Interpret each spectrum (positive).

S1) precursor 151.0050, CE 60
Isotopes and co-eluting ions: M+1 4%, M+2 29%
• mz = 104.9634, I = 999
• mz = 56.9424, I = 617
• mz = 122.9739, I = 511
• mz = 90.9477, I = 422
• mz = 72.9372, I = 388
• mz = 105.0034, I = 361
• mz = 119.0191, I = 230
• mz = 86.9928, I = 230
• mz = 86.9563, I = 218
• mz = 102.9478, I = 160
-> Reads as inorganic or metal-containing ion. Confidence 0.80. Observed at 548 s.

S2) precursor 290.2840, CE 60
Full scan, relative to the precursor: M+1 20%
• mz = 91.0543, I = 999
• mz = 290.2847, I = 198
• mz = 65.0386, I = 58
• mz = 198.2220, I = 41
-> Likely benzyl-dimethyl-undecylazanium, CCCCCCCCCCC[N+](C)(C)Cc1ccccc1 or a close isomer (C20H36N, [M]+). Class: Benzene and substituted derivatives. Confidence 0.75. Observed at 549 s.
Peak assignments: 65.0386 C5H5+; 91.0543 C7H7+; 198.2220 C13H28N+ (loss of C7H8); 290.2847 precursor
Possible structures for C20H36N [M]+ (probability): benzyl-dimethyl-undecylazanium, CCCCCCCCCCC[N+](C)(C)Cc1ccccc1 (75%); something else (25%)

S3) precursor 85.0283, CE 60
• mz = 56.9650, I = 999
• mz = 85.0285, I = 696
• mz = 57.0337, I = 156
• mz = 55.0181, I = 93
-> Ion C4H5O2+, likely [M+H]+ of C4H4O2; structure open. The spectrum may be mixed. Observed at 550 s.

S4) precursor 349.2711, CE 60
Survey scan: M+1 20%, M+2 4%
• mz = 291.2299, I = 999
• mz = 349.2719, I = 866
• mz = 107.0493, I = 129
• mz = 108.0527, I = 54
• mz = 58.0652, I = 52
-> By mass alone: 107.0493 C7H7O+, 58.0652 C3H8N+. Formula candidates: C20H38NaO3+ (score 0.21, explains 64%). Observed at 569 s.

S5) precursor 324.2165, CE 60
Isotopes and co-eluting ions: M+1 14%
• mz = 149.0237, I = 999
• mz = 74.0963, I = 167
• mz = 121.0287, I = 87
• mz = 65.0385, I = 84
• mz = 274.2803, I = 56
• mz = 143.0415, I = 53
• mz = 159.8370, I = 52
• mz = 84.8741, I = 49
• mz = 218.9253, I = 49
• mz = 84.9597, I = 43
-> Ion formula C18H30NO4+; adduct and structure open. Class: Benzene and substituted derivatives. Confidence 1.00. Observed at 572 s.
Peak assignments: 65.0385 C5H5+; 74.0963 C4H12N+; 121.0287 C7H5O2+; 149.0237 C8H5O3+
Possible structures for C18H26O4 [M+NH4]+ (probability): Dipentyl phthalate, CCCCCOC(=O)c1ccccc1C(=O)OCCCCC (30%); Decyl hydrogen phthalate, CCCCCCCCCCOC(=O)c1ccccc1C(=O)O (6%); something else (64%)

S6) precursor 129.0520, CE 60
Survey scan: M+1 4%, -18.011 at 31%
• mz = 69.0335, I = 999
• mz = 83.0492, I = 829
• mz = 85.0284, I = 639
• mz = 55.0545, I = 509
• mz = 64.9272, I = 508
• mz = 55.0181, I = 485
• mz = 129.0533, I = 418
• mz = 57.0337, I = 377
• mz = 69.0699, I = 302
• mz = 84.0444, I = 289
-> Ion formula C4H10NaO3+; adduct and structure open. A better scan would help confirm this. Observed at 580 s.

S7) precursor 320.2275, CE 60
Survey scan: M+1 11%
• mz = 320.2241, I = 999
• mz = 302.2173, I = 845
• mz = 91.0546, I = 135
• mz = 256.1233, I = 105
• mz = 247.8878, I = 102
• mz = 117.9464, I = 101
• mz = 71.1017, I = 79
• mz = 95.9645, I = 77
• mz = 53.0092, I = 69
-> Tentative composition C18H32NaO3+. The selected precursor is its M+1 isotope peak. Observed at 590 s.

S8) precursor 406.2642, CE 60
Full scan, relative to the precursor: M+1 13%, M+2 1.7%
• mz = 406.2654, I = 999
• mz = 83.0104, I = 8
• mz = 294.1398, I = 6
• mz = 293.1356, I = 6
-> Likely Triton X-45(n=4), CC(C)(C)CC(C)(C)c1ccc(OCCOCCOCCOCCO)cc1 (C22H38O5, [M+Na]+). The selected precursor is its M+1 isotope peak. Confidence 0.72. Observed at 595 s.

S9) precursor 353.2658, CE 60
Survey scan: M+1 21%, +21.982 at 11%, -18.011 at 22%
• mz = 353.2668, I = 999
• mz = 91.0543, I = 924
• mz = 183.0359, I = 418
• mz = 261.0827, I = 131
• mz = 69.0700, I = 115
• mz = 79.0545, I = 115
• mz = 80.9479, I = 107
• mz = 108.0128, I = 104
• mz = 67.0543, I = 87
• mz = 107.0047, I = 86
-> By mass alone: 91.0543 C7H7+, 79.0545 C6H7+, 69.0700 C5H9+, 67.0543 C5H7+. Observed at 607 s.

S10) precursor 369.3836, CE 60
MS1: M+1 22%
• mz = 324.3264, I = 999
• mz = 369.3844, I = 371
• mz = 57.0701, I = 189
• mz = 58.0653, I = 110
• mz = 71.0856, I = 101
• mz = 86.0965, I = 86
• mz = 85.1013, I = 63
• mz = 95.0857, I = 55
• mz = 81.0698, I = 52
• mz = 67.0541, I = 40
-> Likely Stearamidopropyl dimethylamine, CCCCCCCCCCCCCCCCCC(=O)NCCCN(C)C or a close isomer (C23H48N2O, [M+H]+). Class: Fatty Acyls. Confidence 0.72. Observed at 614 s.
Peak assignments: 57.0701 C4H9+; 58.0653 C3H8N+; 67.0541 C5H7+; 71.0856 C5H11+; 81.0698 C6H9+; 85.1013 C6H13+; 86.0965 C5H12N+; 95.0857 C7H11+; 324.3264 C21H42NO+ (loss of C2H7N); 369.3844 precursor
Possible structures for C23H48N2O [M+H]+ (probability): Stearamidopropyl dimethylamine, CCCCCCCCCCCCCCCCCC(=O)NCCCN(C)C (72%); N-[3-(dimethylamino)propyl]-16-methylheptadecanamide, CC(C)CCCCCCCCCCCCCCC(=O)NCCCN(C)C (10%); something else (18%)

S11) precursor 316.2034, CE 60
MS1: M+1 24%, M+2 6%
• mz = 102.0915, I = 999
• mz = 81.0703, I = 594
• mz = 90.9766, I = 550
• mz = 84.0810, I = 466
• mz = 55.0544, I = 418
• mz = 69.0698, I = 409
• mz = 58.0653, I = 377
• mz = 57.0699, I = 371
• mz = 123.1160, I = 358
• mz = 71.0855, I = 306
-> A weak lead: FA 18:3 amide, C18H31NO, [M+K]+. This ion alone may not settle the call. Confidence 0.68. Observed at 615 s.
Peak assignments: 55.0544 C4H7+; 57.0699 C4H9+; 58.0653 C3H8N+; 69.0698 C5H9+; 71.0855 C5H11+; 81.0703 C6H9+; 84.0810 C5H10N+; 102.0915 C5H12NO+; 123.1160 C9H15+

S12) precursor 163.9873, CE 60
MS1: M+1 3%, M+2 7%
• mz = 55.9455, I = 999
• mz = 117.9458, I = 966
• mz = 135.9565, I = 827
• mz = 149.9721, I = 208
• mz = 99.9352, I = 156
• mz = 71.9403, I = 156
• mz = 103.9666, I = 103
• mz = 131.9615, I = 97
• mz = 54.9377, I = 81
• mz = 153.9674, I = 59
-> Reads as inorganic or metal-containing ion. Confidence 0.80. Observed at 626 s.

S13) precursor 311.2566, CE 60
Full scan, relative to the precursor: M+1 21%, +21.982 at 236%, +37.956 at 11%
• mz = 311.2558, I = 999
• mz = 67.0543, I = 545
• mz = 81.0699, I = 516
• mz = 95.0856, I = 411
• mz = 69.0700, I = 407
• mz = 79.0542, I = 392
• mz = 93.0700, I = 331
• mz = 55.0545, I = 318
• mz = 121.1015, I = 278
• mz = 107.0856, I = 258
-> By mass alone: 121.1015 C9H13+, 107.0856 C8H11+, 95.0856 C7H11+, 93.0700 C7H9+, 81.0699 C6H9+, 79.0542 C6H7+, 69.0700 C5H9+, 67.0543 C5H7+, 55.0545 C4H7+. Observed at 626 s.

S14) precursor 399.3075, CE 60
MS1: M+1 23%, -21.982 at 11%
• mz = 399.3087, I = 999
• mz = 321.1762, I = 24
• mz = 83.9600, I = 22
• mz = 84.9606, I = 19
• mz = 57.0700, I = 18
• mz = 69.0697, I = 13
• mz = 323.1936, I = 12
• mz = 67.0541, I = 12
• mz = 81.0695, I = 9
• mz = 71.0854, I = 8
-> By mass alone: 81.0695 C6H9+, 71.0854 C5H11+, 69.0697 C5H9+, 67.0541 C5H7+, 57.0700 C4H9+. Observed at 639 s.

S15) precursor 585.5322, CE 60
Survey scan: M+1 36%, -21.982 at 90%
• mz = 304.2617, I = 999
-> Ion formula C36H70N2NaO2+; adduct and structure open. Confidence 0.96. Observed at 643 s.
Peak assignments: 304.2617 C18H35NNaO+

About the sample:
Sample origin: Cormus domestica
MS platform: Thermo Q Exactive Orbitrap
Method: positive mode, data-dependent top5 MS2
Time: T3 (ripening stage 3)
Material: fruit
Extract: ethanol:water 4:1
Sample: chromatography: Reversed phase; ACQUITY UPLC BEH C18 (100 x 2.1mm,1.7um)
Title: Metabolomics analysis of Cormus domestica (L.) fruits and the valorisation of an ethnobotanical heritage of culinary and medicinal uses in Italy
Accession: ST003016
